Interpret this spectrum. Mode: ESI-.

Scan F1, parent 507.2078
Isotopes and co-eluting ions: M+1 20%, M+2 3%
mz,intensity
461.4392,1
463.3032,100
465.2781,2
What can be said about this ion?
Ion formula C22H35O13-; adduct and structure open. This scan alone may not settle the call. Much of the strong signal is not assigned to this ion. Observed at 2271 s. Collision energy 35.

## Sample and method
Listed for the study as a whole: Petroselinum crispum, blank sample
MS platform: LTQ-FT (Thermo Fisher Scientific)
Run details: tissue: shoot; organism: Petroselinum crispum; cultivar: Paramount
Dataset: LC-MS analysis of parsley
